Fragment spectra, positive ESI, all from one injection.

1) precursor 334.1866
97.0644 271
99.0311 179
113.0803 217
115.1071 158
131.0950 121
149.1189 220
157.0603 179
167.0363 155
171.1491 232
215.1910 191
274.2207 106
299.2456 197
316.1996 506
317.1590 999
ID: Low-mass fragments fit 157.0603 C6H9N2O3+. Formula: undetermined. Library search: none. Retention time: 851 s.

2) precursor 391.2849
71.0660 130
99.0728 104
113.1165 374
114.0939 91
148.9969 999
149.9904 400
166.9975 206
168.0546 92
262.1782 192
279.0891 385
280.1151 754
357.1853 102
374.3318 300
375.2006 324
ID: Ion formula probably C24H39O4+. This scan alone may not settle the call. Some main peaks are unassigned, so the spectrum may be mixed. Retention time: 852 s.

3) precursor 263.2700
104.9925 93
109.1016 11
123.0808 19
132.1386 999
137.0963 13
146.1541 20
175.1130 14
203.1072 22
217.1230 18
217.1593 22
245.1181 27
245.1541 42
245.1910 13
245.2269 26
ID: Ion formula probably C14H35N2O2+. Retention time: 852 s.
Peak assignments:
- m/z 132.1386 C7H18NO+

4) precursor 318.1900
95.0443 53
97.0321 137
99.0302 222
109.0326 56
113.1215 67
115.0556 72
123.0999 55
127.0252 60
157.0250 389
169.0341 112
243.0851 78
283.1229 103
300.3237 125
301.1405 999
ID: Composition C15H28NO6+; not identified further. This scan alone may not settle the call. Some main peaks are unassigned, so the spectrum may be mixed. Retention time: 856 s.

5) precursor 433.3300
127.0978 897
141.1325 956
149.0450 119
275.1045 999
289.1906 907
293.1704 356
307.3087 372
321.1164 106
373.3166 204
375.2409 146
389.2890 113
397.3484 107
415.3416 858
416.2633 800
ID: Ion formula probably C27H45O4+. This scan alone may not settle the call. Some main peaks are unassigned, so the spectrum may be mixed. Retention time: 861 s.

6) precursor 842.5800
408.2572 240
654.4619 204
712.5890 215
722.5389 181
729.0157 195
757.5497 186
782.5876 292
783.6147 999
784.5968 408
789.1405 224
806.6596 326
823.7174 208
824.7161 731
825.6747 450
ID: Ion formula probably C50H76N5O6+. Another ion of the same compound would help confirm this. Retention time: 863 s.

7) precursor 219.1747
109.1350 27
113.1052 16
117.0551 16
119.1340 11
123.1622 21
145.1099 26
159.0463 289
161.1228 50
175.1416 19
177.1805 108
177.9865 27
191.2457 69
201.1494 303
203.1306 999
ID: Ion formula probably C15H23O+. This scan alone may not settle the call. Some main peaks are unassigned, so the spectrum may be mixed. Retention time: 865 s.

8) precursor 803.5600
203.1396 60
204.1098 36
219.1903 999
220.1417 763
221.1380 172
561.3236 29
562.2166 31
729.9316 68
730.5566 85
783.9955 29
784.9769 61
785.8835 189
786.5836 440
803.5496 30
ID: Ion formula probably C48H73N4O6+. The selected precursor is its M+2 isotope peak. Retention time: 866 s.

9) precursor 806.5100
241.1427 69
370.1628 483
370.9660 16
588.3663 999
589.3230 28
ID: C48H69N3NaO6+; most likely C48H69N3O6 as [M+Na]+. No structure assigned. Class: Benzene and substituted derivatives. This scan alone may not settle the call. Retention time: 867 s.
Peak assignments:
- m/z 370.1628 C19H25NNaO5+
- m/z 588.3663 C35H51NNaO5+
Ranked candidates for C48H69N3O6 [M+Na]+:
- 0.30 Irganox 3114, CC(C)(C)c1cc(Cn2c(=O)n(Cc3cc(C(C)(C)C)c(O)c(C(C)(C)C)c3)c(=O)n(Cc3cc(C(C)(C)C)c(O)c(C(C)(C)C)c3)c2=O)cc(C(C)(C)C)c1O
- 0.70 not listed

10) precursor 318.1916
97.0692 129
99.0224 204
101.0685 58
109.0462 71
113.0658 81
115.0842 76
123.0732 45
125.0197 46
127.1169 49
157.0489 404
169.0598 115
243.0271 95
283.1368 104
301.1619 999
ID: Composition C15H28NO6+; not identified further. This scan alone may not settle the call. Retention time: 883 s.

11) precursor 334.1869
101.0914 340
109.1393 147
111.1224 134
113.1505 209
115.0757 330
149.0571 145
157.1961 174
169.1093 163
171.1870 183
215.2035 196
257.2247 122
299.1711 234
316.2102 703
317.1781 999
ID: Low-mass fragments fit 115.0757 C6H11O2+. Formula: undetermined. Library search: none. Retention time: 887 s.

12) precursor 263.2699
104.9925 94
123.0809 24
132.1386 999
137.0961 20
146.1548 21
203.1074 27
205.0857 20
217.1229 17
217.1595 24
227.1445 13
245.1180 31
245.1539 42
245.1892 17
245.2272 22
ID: Ion formula probably C14H35N2O2+. Retention time: 893 s.
Peak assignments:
- m/z 132.1386 C7H18NO+

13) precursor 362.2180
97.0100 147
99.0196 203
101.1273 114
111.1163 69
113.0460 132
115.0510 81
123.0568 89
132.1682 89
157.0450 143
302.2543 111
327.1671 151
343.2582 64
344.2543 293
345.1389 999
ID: Composition C17H32NO7+; not identified further. This scan alone may not settle the call. Some main peaks are unassigned, so the spectrum may be mixed. Retention time: 905 s.

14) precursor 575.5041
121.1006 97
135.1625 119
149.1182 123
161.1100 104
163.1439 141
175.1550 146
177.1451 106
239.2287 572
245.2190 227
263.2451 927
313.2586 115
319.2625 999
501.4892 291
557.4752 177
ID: Ion formula probably C37H67O4+. Retention time: 908 s.

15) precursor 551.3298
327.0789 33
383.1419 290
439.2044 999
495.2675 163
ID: Tentatively bis(2,4-ditert-butylphenyl) phenyl phosphate, CC(C)(C)c1ccc(OP(=O)(Oc2ccccc2)Oc2ccc(C(C)(C)C)cc2C(C)(C)C)c(C(C)(C)C)c1 (C34H47O4P, [M+H]+). Class: Organic phosphoric acids and derivatives. Retention time: 909 s.
Peak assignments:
- m/z 383.1419 C22H24O4P+
- m/z 439.2044 C26H32O4P+
- m/z 495.2675 C30H40O4P+
Ranked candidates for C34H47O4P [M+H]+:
- 0.55 bis(2,4-ditert-butylphenyl) phenyl phosphate, CC(C)(C)c1ccc(OP(=O)(Oc2ccccc2)Oc2ccc(C(C)(C)C)cc2C(C)(C)C)c(C(C)(C)C)c1
- 0.45 not listed

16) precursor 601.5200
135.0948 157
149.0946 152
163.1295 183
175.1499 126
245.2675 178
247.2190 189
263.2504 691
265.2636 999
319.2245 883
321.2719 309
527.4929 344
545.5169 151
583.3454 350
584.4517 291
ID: Ion formula probably C39H69O4+. Retention time: 920 s.

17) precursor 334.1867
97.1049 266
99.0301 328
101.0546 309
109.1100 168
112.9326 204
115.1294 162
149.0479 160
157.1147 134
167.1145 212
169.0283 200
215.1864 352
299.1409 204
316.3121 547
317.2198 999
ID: Ion formula probably C15H28NO7+. This scan alone may not settle the call. Some main peaks are unassigned, so the spectrum may be mixed. Retention time: 921 s.

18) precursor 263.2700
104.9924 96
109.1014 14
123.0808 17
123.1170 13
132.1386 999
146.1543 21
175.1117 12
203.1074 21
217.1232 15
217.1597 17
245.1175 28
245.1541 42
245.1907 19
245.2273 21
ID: Ion formula probably C14H35N2O2+. Retention time: 922 s.
Peak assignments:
- m/z 132.1386 C7H18NO+

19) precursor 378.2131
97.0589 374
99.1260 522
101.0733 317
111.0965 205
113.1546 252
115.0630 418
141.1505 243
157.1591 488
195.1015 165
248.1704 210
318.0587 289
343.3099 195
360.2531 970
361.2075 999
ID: Low-mass fragments fit 157.1591 C10H21O+. Formula: undetermined. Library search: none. Retention time: 926 s.

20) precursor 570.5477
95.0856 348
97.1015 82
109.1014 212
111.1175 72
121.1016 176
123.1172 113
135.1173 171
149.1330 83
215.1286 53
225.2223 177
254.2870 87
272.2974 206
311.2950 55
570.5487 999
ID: Low-mass fragments fit 149.1330 C11H17+, 135.1173 C10H15+, 123.1172 C9H15+, 121.1016 C9H13+, 111.1175 C8H15+, 109.1014 C8H13+, 97.1015 C7H13+, 95.0856 C7H11+. Formula: undetermined. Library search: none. Retention time: 930 s.

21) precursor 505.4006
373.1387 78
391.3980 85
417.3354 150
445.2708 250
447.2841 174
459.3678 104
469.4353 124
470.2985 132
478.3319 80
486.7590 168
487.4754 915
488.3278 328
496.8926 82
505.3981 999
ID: Ion formula probably C30H53N2O4+. This scan alone may not settle the call. Retention time: 935 s.

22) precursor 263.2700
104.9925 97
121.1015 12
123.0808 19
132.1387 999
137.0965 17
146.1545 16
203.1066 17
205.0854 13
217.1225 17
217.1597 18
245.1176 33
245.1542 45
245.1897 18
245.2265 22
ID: Ion formula probably C14H35N2O2+. Retention time: 943 s.
Peak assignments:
- m/z 132.1387 C7H18NO+

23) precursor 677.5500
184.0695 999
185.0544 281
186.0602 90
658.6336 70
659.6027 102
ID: Likely inorganic or metal-containing ion. This scan alone may not settle the call. Retention time: 953 s.

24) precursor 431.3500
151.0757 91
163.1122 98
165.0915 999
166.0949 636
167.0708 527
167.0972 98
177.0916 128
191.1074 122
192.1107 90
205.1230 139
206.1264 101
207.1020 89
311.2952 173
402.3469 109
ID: Ion formula probably C28H47O3+. This scan alone may not settle the call. Retention time: 953 s.
Peak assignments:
- m/z 151.0757 C9H11O2+
- m/z 163.1122 C11H15O+
- m/z 165.0915 C10H13O2+
- m/z 167.0708 C9H11O3+
- m/z 177.0916 C11H13O2+
- m/z 191.1074 C12H15O2+
- m/z 205.1230 C13H17O2+
- m/z 207.1020 C12H15O3+
- m/z 311.2952 C20H39O2+
Ranked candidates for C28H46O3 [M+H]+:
- 0.18 CC(=CCC1=C(O)C(C)=C(C)C(=O)C1=O)CCCC(C)CCCC(C)CCCC(C)C
- 0.14 CC1=C(C)C2=C(CCC(C)(CCCC(C)CCCC(C)CCCC(C)C)O2)C(=O)C1=O
- 0.68 not listed

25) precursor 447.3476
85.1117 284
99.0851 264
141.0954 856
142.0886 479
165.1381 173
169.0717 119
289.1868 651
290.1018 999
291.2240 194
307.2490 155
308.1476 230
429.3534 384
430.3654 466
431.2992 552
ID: Ion formula probably C28H47O4+. This scan alone may not settle the call. Some main peaks are unassigned, so the spectrum may be mixed. Retention time: 956 s.

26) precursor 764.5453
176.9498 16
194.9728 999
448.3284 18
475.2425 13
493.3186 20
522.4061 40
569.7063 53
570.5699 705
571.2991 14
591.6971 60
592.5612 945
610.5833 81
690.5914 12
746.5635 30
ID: Ion formula probably C40H79NO10P+. This scan alone may not settle the call. Retention time: 965 s.

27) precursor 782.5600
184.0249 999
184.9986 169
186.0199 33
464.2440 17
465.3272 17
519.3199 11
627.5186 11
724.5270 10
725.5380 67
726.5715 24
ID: Ion formula probably C44H79NO8P+. The selected precursor is its M+2 isotope peak. Retention time: 966 s.

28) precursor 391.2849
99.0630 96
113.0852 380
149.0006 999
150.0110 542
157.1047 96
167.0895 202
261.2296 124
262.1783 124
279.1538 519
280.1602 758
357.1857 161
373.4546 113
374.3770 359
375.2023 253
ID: Ion formula probably C24H39O4+. Some main peaks are unassigned, so the spectrum may be mixed. Retention time: 967 s.

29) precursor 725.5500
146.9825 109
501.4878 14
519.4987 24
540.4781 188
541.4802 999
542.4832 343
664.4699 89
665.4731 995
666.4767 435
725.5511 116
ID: Likely the lipid SM 34:2;O2 (C39H77N2O6P, [M+Na]+). The selected precursor is its M+2 isotope peak. Retention time: 981 s.

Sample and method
Sample origin: Homo sapiens
Acquired on: LTQ Velos ETD
Material: blood plasma
Method: LC-MS/MS lipidomics, positive mode
Title: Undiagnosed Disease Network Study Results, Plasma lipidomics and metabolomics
